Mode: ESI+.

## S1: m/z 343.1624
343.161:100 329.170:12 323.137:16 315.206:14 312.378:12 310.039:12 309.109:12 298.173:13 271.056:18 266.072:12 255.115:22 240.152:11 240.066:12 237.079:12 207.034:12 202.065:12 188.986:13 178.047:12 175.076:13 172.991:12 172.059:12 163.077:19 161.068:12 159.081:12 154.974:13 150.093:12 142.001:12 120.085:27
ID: Ion formula C17H24N2NaO4+; adduct and structure open. This ion alone may not settle the call. RT = 5.1 min

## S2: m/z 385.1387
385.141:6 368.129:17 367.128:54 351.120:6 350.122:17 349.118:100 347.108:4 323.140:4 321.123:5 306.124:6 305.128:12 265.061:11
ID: Precursor loses H2O to 367.128, 2 H2O to 349.118. RT = 4.6 min

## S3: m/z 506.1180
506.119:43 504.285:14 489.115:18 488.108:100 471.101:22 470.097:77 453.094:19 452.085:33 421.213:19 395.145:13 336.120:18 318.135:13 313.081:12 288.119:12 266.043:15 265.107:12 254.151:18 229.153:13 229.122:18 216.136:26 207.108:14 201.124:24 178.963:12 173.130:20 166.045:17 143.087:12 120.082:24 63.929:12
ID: Precursor loses H2O to 488.108, 2 H2O to 470.097, 3 H2O to 452.085. RT = 4.8 min

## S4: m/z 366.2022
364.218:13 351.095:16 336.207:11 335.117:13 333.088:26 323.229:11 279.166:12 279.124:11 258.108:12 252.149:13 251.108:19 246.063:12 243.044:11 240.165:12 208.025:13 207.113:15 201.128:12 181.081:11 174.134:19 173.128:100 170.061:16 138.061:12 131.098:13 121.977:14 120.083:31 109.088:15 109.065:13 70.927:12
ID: Ion formula probably C18H28N3O5+. This scan alone may not settle the call. Confidence 0.79. RT = 4.0 min.
Structure candidates for C18H27N3O5 [M+H]+, most likely first: Ser-Leu-Phe, CC(C)CC(NC(=O)C(N)CO)C(=O)NC(Cc1ccccc1)C(=O)O, p=7%; Thr-Val-Phe, CC(C)C(NC(=O)C(N)C(C)O)C(=O)NC(Cc1ccccc1)C(=O)O, p=5%; Leu-Ser-Phe, CC(C)CC(N)C(=O)NC(CO)C(=O)NC(Cc1ccccc1)C(=O)O, p=4%; Ser-Ile-Phe, CCC(C)C(NC(=O)C(N)CO)C(=O)NC(Cc1ccccc1)C(=O)O, p=3%; something else, p=81%

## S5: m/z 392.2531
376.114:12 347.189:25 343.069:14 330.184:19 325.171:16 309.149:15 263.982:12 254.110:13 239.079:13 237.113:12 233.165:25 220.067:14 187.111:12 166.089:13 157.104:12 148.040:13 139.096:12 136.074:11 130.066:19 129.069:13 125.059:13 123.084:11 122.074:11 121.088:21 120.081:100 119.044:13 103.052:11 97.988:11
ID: Ion formula C21H34N3O4+; adduct and structure open. This scan alone may not settle the call. RT = 4.7 min

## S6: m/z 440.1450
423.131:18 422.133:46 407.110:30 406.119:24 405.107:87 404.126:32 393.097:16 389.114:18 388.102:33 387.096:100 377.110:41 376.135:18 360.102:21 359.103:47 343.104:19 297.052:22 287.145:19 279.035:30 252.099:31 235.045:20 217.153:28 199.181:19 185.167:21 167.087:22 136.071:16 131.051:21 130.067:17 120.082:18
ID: Precursor loses H2O to 422.133, H2O + NH3 to 405.107, 2 H2O to 404.126. Likely formula C22H21N3O7 ([M+H]+, ion C22H22N3O7+). This scan alone may not settle the call. Confidence 0.72. RT = 4.2 min

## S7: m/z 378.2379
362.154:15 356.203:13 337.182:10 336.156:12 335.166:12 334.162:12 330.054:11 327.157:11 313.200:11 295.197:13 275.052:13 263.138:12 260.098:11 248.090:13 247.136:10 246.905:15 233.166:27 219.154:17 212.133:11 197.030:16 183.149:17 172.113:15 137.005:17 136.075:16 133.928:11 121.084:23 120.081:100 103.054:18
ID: Ion formula C20H32N3O4+; adduct and structure open. This scan alone may not settle the call. RT = 4.2 min

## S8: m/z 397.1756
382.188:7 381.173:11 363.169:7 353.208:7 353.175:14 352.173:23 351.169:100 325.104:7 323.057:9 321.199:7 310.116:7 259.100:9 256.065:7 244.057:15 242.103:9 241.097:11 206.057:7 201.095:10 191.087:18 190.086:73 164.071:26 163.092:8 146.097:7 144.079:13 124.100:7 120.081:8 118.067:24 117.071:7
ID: Precursor loses CH2O2 to 351.169. [M+H]+ of C22H24N2O5; a weak lead is Benazeprilat, O=C(O)CN1C(=O)C(NC(CCc2ccccc2)C(=O)O)CCc2ccccc21 or something close to it. Confidence 0.58. RT = 4.5 min.
Structure candidates for C22H24N2O5 [M+H]+, most likely first: Benazeprilat, O=C(O)CN1C(=O)C(NC(CCc2ccccc2)C(=O)O)CCc2ccccc21, p=58%; something else, p=42%

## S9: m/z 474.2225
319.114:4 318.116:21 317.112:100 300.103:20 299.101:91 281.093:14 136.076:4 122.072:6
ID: Ion formula probably C24H32N3O7+. Confidence 0.86. RT = 4.3 min

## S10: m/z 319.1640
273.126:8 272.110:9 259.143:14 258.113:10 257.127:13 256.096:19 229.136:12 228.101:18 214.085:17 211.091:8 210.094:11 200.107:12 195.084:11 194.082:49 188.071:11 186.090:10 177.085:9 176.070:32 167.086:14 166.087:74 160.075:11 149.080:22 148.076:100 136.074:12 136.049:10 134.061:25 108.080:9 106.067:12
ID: Precursor loses C2H4O2 to 259.143, C3H9NO2 to 228.101. Likely formula C17H22N2O4 ([M+H]+, ion C17H23N2O4+). This scan alone may not settle the call. Confidence 0.81. RT = 4.8 min

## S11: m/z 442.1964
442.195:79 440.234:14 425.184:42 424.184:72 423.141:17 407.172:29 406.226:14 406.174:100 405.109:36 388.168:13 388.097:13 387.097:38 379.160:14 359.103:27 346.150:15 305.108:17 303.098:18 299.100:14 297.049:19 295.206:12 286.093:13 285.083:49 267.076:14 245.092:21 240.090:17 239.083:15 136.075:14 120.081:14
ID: Precursor loses H2O to 424.184, 2 H2O to 406.174, 3 H2O to 388.168. Likely formula C23H27N3O6 ([M+H]+, ion C23H28N3O6+). This scan alone may not settle the call. Confidence 0.81. RT = 4.6 min

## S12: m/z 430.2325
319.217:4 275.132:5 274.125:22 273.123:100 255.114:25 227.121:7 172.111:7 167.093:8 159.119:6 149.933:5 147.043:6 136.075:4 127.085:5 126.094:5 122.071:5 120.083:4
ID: Ion formula probably C23H32N3O5+. This scan alone may not settle the call. Confidence 0.82. RT = 4.0 min

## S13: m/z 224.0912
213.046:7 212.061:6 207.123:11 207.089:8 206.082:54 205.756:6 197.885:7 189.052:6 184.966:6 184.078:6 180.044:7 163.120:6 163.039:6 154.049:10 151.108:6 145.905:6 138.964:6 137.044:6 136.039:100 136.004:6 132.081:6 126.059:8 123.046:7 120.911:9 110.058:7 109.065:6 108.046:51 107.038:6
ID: Precursor loses H2O to 206.082. Likely formula C11H13NO4 ([M+H]+, ion C11H14NO4+). Confidence 0.87. RT = 4.1 min.
Structure candidates for C11H13NO4 [M+H]+, most likely first: 5-(butanoylamino)-2-hydroxybenzoic acid, CCCC(=O)Nc1ccc(O)c(C(=O)O)c1, p=14%; something else, p=86%

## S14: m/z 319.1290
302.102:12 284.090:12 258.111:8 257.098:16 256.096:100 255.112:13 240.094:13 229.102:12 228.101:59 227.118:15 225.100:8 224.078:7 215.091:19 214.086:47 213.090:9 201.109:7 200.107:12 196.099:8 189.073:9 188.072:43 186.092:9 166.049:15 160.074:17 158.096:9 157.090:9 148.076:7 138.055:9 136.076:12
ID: Precursor loses NH3 to 302.102, CH2O2 + H2O to 255.112. Ion formula probably C16H19N2O5+. This scan alone may not settle the call. Confidence 0.77. RT = 4.8 min

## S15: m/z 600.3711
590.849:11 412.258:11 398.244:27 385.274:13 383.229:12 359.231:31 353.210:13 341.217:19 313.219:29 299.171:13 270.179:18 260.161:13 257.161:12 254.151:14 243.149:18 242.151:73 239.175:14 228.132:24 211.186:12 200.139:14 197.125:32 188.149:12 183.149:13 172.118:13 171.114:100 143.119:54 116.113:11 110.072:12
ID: Likely formula C27H49N7O8 ([M+H]+, ion C27H50N7O8+). This scan alone may not settle the call. Confidence 0.92. RT = 4.1 min

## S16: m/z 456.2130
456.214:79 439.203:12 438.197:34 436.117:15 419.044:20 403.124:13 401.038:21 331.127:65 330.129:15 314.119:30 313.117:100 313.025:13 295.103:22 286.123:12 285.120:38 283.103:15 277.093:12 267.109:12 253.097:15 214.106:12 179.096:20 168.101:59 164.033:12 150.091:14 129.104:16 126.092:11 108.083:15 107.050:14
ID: Likely formula C24H29N3O6 ([M+H]+, ion C24H30N3O6+). This scan alone may not settle the call. Confidence 0.84. RT = 5.0 min

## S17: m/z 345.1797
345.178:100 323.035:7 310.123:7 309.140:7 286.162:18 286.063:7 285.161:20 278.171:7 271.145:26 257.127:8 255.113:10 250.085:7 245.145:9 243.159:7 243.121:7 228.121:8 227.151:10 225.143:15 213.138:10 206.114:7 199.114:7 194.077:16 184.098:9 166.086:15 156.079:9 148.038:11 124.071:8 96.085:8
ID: Precursor loses C2H4O2 to 285.161, C5H8O4 to 213.138. Ion formula C19H25N2O4+; adduct and structure open. This scan alone may not settle the call. RT = 4.6 min

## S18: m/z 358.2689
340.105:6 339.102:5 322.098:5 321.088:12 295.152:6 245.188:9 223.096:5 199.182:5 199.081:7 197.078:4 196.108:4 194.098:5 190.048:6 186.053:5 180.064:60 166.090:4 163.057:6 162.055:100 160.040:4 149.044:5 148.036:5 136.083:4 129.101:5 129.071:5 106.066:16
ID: Ion formula probably C18H36N3O4+. This scan alone may not settle the call. Confidence 0.80. RT = 4.2 min.
Structure candidates for C18H35N3O4 [M+H]+, most likely first: Leu-leu-leu, CC(C)CC(N)C(=O)NC(CC(C)C)C(=O)NC(CC(C)C)C(=O)O, p=16%; Ile-Ile-Ile, CCC(C)C(N)C(=O)NC(C(=O)NC(C(=O)O)C(C)CC)C(C)CC, p=8%; Leu-Ile-Ile, CCC(C)C(NC(=O)C(NC(=O)C(N)CC(C)C)C(C)CC)C(=O)O, p=5%; Leu-Leu-Ile, CCC(C)C(NC(=O)C(CC(C)C)NC(=O)C(N)CC(C)C)C(=O)O, p=3%; something else, p=68%

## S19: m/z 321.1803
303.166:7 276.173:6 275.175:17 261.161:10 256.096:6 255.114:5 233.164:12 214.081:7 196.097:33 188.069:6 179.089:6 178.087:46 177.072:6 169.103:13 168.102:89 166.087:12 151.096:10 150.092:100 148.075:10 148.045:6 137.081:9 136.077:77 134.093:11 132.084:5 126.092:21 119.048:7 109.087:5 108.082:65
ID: Precursor loses CH2O2 to 275.175. Likely formula C17H24N2O4 ([M+H]+, ion C17H25N2O4+). Confidence 0.88. RT = 5.1 min

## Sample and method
Species: Homo sapiens
Mass spectrometer: maXis
Study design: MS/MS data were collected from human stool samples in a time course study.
Material: stool
Method: maXis instrument, MS/MS
Project: Human Stool Study from Human Stool
Keywords: Human, Time Course, Stool
MassIVE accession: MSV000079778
